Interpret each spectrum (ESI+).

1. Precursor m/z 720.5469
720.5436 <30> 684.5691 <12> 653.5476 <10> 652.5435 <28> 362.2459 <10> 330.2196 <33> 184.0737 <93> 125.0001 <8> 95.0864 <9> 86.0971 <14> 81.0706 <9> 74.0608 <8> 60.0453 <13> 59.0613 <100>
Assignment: Small ions: 95.0864 C7H11+, 86.0971 C5H12N+, 81.0706 C6H9+, 60.0453 C2H6NO+, 59.0613 C2H7N2+. Retention 829 s.

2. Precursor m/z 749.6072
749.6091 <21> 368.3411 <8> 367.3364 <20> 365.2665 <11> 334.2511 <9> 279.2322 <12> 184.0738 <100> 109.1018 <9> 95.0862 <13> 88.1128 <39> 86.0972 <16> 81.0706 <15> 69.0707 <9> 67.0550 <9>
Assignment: Small ions: 95.0862 C7H11+, 88.1128 C5H14N+, 86.0972 C5H12N+, 81.0706 C6H9+, 67.0550 C5H7+. Retention 839 s.

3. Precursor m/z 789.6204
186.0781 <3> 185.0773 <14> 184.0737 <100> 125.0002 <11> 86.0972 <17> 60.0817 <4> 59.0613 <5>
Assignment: Small ions: 86.0972 C5H12N+, 59.0613 C2H7N2+. Retention 839 s.

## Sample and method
Sample origin: Homo sapiens
Mass spectrometer: Q-Exactive
Preparation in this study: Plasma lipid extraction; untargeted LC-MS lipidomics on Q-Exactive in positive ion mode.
Material: plasma
Clinical group: normal control
Method: positive mode LC-MS, Q-Exactive
Study: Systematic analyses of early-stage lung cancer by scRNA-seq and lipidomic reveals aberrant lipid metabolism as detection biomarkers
